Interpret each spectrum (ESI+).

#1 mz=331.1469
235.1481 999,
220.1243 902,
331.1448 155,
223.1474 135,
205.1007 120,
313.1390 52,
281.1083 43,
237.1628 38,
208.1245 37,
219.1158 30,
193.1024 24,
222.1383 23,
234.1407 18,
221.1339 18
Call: Candidate ion formulas, none certain: C19H24O3P+ (score 0.43, explains 81%); C18H23N2O2S+ (score 0.08, explains 81%). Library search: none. tR 1.9 min.

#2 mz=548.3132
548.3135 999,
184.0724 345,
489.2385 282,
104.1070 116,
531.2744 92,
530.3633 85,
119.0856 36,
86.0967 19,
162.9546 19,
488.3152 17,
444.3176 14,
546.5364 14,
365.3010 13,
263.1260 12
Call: Losses from the precursor: C3H9N to 489.2385. Small ions: 119.0856 C9H11+, 104.1070 C5H14NO+, 86.0967 C5H12N+. Often a marker: 104.1070 (choline); isomers are possible. No confident formula. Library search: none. tR 1.9 min.

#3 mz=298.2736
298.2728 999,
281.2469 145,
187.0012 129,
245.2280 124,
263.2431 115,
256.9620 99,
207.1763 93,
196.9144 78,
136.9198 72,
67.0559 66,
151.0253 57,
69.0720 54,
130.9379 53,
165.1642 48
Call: The ion is C18H36NO2+. tR 2.0 min.

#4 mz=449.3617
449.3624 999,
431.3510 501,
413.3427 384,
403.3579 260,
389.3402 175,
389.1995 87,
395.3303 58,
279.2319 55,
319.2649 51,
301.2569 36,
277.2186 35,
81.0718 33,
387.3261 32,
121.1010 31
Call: Tentative composition C28H49O4+. This scan alone may not settle the call. (p = 0.87). tR 2.0 min.
Fragment ions: 121.1010 C9H13+ | 279.2319 C18H31O2+ loss of C10H18O2 | 319.2649 C21H35O2+ loss of C7H14O2 | 387.3261 C26H43O2+ loss of C2H6O2 | 389.3402 C26H45O2+ loss of C2H4O2 | 395.3303 C28H43O+ loss of 3 H2O | 403.3579 C27H47O2+ loss of CH2O2 | 413.3427 C28H45O2+ loss of 2 H2O | 431.3510 C28H47O3+ loss of H2O | 449.3624 C28H49O4+ (precursor)

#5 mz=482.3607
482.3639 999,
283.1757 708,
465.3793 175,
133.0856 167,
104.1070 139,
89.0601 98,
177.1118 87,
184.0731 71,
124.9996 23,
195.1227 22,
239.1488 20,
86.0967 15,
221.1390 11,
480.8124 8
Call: Tentative composition C24H53NO6P+. tR 2.0 min.

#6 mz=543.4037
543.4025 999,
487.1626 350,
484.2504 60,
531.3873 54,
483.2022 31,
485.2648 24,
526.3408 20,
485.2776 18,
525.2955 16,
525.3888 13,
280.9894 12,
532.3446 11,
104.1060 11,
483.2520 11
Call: Tentative composition C32H56NaO5+. This ion alone may not settle the call. tR 2.0 min.

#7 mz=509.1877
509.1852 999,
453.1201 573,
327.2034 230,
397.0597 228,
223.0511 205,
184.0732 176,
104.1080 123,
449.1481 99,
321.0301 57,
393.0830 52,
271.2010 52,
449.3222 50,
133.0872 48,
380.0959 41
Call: Small ions: 104.1080 C5H14NO+. Often a marker: 104.1080 (choline); isomers are possible. No confident formula. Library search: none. tR 2.0 min.

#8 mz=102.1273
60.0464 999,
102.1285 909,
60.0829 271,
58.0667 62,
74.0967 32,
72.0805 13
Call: Tentative composition C6H16N+. tR 2.1 min.

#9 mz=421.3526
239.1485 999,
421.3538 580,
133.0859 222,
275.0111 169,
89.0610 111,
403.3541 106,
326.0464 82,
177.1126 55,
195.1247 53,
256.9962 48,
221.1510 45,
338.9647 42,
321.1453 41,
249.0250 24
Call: Ion C23H49O6+, likely [M+H]+ of C23H48O6; structure open. Class: Organooxygen compounds. This scan alone may not settle the call. (p = 0.84). tR 2.1 min.
Fragment ions: 239.1485 C10H23O6+ loss of C13H26 | 421.3538 C23H49O6+ (precursor)
Chance of each structure for C23H48O6 [M+H]+: 0.10 2-[2-[2-[2-(2-tridecoxyethoxy)ethoxy]ethoxy]ethoxy]ethanol, CCCCCCCCCCCCCOCCOCCOCCOCCOCCO | 0.03 CCCCCCCCCCCC(C)OCCOCCOCCOCCOCCO (in silico) | 0.87 not listed

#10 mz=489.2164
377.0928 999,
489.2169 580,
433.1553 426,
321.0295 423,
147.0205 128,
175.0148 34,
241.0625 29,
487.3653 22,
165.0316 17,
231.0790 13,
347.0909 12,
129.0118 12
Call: Tentative composition C23H39O7P2+. This ion alone may not settle the call. (p = 0.75). tR 2.1 min.
Fragment ions: 147.0205 C5H8O3P+ | 321.0295 C11H15O7P2+ loss of C12H24 | 377.0928 C15H23O7P2+ loss of C8H16 | 433.1553 C19H31O7P2+ loss of C4H8 | 489.2169 C23H39O7P2+ (precursor)

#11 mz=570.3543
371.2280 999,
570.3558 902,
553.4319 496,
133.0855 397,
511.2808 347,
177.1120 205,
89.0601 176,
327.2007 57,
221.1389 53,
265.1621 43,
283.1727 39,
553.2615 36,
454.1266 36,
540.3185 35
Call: The ion is C28H54NNaO7P+. This scan alone may not settle the call. tR 2.1 min.

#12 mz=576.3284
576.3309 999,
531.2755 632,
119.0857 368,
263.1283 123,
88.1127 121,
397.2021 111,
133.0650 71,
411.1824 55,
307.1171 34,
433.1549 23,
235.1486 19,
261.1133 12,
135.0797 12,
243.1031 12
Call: Small ions: 119.0857 C9H11+, 88.1127 C5H14N+. No confident formula. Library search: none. tR 2.1 min.

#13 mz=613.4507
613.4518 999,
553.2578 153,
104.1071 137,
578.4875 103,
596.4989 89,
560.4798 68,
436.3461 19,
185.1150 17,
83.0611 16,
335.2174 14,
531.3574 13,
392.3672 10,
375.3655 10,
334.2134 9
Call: Small ions: 104.1071 C5H14NO+, 83.0611 C4H7N2+. Often a marker: 104.1071 (choline); isomers are possible. No confident formula. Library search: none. tR 2.1 min.

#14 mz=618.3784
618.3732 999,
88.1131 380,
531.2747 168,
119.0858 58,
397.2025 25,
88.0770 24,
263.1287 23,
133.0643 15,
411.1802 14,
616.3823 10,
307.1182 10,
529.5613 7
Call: Small ions: 119.0858 C9H11+, 88.1131 C5H14N+. Candidate ion formulas, none certain: C31H57NO9P+ (score 0.20, explains 85%). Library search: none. tR 2.1 min.

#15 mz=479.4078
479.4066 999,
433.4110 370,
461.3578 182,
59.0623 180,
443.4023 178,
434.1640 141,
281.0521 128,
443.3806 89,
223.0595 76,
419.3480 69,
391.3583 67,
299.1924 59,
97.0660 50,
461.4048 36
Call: The ion is C25H55N2O6+. This ion alone may not settle the call. tR 2.1 min.

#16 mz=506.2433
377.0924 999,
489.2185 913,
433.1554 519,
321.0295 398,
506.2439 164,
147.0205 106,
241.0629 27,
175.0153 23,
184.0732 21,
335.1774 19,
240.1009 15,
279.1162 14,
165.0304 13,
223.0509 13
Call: Ion C23H42NO7P2+, likely [M+NH4]+ of C23H38O7P2; structure open. (p = 0.81). tR 2.1 min.
Fragment ions: 147.0205 C5H8O3P+ | 321.0295 C11H15O7P2+ loss of C12H27N | 377.0924 C15H23O7P2+ loss of C8H19N | 433.1554 C19H31O7P2+ loss of C4H11N | 489.2185 C23H39O7P2+ loss of NH3 | 506.2439 C23H42NO7P2+ (precursor)
Chance of each structure for C23H38O7P2 [M+NH4]+: 0.18 CC(C)(C)c1cc(C(C)(C)C)c(OP2OCC3(CO2)COP(=O)(O)OC3)c(C(C)(C)C)c1 (in silico) | 0.82 not listed

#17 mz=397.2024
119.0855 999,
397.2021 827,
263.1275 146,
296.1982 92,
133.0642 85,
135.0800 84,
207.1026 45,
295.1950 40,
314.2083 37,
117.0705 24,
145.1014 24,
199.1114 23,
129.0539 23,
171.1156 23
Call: The ion is C24H29O5+. (p = 0.94). tR 2.2 min.
Fragment ions: 119.0855 C9H11+ | 133.0642 C9H9O+ | 135.0800 C9H11O+ | 207.1026 C12H15O3+ loss of C12H14O2 | 263.1275 C15H19O4+ loss of C9H10O | 397.2021 C24H29O5+ (precursor)
Chance of each structure for C24H30O6 [M+H-H2O]+: 0.21 Dimethyldibenzylidene sorbitol, Cc1ccc(C2OC3COC(c4ccc(C)c(C)c4)OC3C(C(O)CO)O2)cc1C | 0.04 Cc1ccc(C)c(C2OC3COC(c4cc(C)ccc4C)OC3C(C(O)CO)O2)c1 | 0.75 not listed

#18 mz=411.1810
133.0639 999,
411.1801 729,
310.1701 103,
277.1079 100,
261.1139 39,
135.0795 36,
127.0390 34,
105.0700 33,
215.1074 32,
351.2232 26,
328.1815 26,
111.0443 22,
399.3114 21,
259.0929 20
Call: Tentative composition C24H27O6+. (p = 0.53). tR 2.2 min.
Fragment ions: 133.0639 C9H9O+ | 277.1079 C15H17O5+ loss of C9H10O | 411.1801 C24H27O6+ (precursor)
Chance of each structure for C24H26O6 [M+H]+: 0.05 CCc1ccc(C(=O)OC2COC3C(OC(=O)c4ccc(CC)cc4)COC23)cc1 | 0.04 Cc1cc(C)cc(C(=O)OC2COC3C2OC2OC(c4cc(C)cc(C)c4)OC23)c1 (in silico) | 0.03 Cc1cc(C)cc(C(=O)OC2COC3C(OC(=O)c4cc(C)cc(C)c4)COC23)c1 (in silico) | 0.88 not listed

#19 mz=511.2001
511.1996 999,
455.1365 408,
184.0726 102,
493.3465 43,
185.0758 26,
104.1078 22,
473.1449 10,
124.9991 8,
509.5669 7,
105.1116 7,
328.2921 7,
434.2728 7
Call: Ion C23H38NaO7P2+, likely [M+Na]+ of C23H38O7P2; structure open. This ion alone may not settle the call. (p = 0.75). tR 2.2 min.
Fragment ions: 184.0726 C9H12O4+• | 455.1365 C19H30NaO7P2+ loss of C4H8 | 511.1996 C23H38NaO7P2+ (precursor)

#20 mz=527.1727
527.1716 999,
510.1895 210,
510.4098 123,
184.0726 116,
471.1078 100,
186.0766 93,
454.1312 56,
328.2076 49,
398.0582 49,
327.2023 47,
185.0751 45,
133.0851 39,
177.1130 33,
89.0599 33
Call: Losses from the precursor: C4H8 to 471.1078. Small ions: 89.0599 C4H9O2+. Often a marker: 89.0599 (polyethylene glycol unit); isomers are possible. No confident formula. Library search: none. tR 2.2 min.

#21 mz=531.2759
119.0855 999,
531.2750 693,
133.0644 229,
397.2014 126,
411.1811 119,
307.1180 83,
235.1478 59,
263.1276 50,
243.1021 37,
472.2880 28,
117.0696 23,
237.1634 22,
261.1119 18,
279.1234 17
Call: Tentative composition C33H39O6+. This ion alone may not settle the call. (p = 0.75). tR 2.2 min.
Fragment ions: 119.0855 C9H11+ | 133.0644 C9H9O+ | 235.1478 C18H19+ | 263.1276 C15H19O4+ | 307.1180 C16H19O6+ | 397.2014 C24H29O5+ loss of C9H10O | 411.1811 C24H27O6+ loss of C9H12 | 531.2750 C33H39O6+ (precursor)

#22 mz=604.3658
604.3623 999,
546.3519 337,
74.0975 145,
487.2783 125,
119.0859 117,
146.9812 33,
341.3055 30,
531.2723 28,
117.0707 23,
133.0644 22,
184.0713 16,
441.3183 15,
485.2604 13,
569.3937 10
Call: Small ions: 119.0859 C9H11+, 117.0707 C9H9+, 74.0975 C4H12N+. No confident formula. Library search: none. tR 2.2 min.

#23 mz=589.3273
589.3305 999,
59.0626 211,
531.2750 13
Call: Tentative composition C35H45N2O6+. This ion alone may not settle the call. tR 2.2 min.

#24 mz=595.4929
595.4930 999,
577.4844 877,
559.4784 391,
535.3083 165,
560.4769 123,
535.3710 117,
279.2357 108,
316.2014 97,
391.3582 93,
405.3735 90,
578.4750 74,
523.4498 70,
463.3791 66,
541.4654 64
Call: Ion C36H67O6+, likely [M+H]+ of C36H66O6; structure open. (p = 0.83). tR 2.2 min.
Fragment ions: 316.2014 C20H28O3+• | 391.3582 C26H47O2+ | 405.3735 C27H49O2+ loss of C9H18O4 | 463.3791 C29H51O4+ loss of C7H16O2 | 523.4498 C36H59O2+ loss of H8O4 | 560.4769 C36H64O4+• | 577.4844 C36H65O5+ loss of H2O | 595.4930 C36H67O6+ (precursor)

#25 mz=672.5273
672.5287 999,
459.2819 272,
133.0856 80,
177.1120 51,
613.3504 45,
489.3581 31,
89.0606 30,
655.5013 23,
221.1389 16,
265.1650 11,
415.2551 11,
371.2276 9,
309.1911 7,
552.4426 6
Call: Ion C34H74NO11+, likely [M+NH4]+ of C34H70O11; structure open. Class: Organooxygen compounds. (p = 0.85). tR 2.2 min.
Fragment ions: 89.0606 C4H9O2+ | 133.0856 C6H13O3+ | 177.1120 C8H17O4+ | 221.1389 C10H21O5+ | 459.2819 C20H43O11+ | 655.5013 C34H71O11+ loss of NH3 | 672.5287 C34H74NO11+ (precursor)
Chance of each structure for C34H70O11 [M+NH4]+: 0.35 CCCCCCCCCCCCCCOCCOCCOCCOCCOCCOCCOCCOCCOCCOCCO | 0.05 CCCCCCCCCCCCC(C)OCCOCCOCCOCCOCCOCCOCCOCCOCCOCCO (in silico) | 0.60 not listed

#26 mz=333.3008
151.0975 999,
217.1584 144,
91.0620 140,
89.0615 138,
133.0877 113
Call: Tentative composition C19H41O4+. (p = 0.64). tR 2.3 min.
Fragment ions: 151.0975 C6H15O4+ loss of C13H26
Chance of each structure for C19H40O4 [M+H]+: 0.30 2-[2-(2-tridecoxyethoxy)ethoxy]ethanol, CCCCCCCCCCCCCOCCOCCOCCO | 0.09 2-[2-(2-tridecan-2-yloxyethoxy)ethoxy]ethanol, CCCCCCCCCCCC(C)OCCOCCOCCO | 0.03 2-[2-[2-(11-methyldodecoxy)ethoxy]ethoxy]ethanol, CC(C)CCCCCCCCCCOCCOCCOCCO | 0.58 not listed

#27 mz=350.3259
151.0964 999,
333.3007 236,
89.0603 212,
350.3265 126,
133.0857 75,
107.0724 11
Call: Tentatively 2-[2-(2-tridecoxyethoxy)ethoxy]ethanol, CCCCCCCCCCCCCOCCOCCOCCO or a related isomer (C19H40O4, [M+NH4]+). (p = 0.51). tR 2.3 min.
Fragment ions: 151.0964 C6H15O4+ loss of C13H29N | 333.3007 C19H41O4+ loss of NH3 | 350.3265 C19H44NO4+ (precursor)
Chance of each structure for C19H40O4 [M+NH4]+: 0.51 2-[2-(2-tridecoxyethoxy)ethoxy]ethanol, CCCCCCCCCCCCCOCCOCCOCCO | 0.49 not listed

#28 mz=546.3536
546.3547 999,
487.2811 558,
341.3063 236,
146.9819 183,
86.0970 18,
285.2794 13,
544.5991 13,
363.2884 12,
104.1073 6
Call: Tentatively the lipid LPC 18:0 (C26H54NO7P, [M+Na]+). (p = 0.63). tR 2.3 min.
Fragment ions: 146.9819 C2H5NaO4P+ | 341.3063 C21H41O3+ | 487.2811 C23H45NaO7P+ loss of C3H9N | 546.3547 C26H54NNaO7P+ (precursor)

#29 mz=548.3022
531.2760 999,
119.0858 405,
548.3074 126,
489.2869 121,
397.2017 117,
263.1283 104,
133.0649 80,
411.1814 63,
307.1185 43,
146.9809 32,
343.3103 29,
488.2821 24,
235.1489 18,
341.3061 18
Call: Ion C33H42NO6+, likely [M+NH4]+ of C33H38O6; structure open. (p = 0.90). tR 2.3 min.
Fragment ions: 119.0858 C9H11+ | 133.0649 C9H9O+ | 263.1283 C15H19O4+ | 307.1185 C16H19O6+ | 397.2017 C24H29O5+ loss of C9H13NO | 411.1814 C24H27O6+ loss of C9H15N | 489.2869 C31H39NO4+• | 531.2760 C33H39O6+ loss of NH3

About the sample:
Preparation in this study: Serum lipid extraction.
Study design: Serum lipidomics of patients with secondary progressive multiple sclerosis (SPMS) compared with benign multiple sclerosis (BMS). The aim is to find lipid biomarkers that distinguish SPMS from BMS. Pooled plasma, lipid standards and experiment pool runs serve as controls.
Method: LC-QTOF positive mode
Run type: pooled QC
Project: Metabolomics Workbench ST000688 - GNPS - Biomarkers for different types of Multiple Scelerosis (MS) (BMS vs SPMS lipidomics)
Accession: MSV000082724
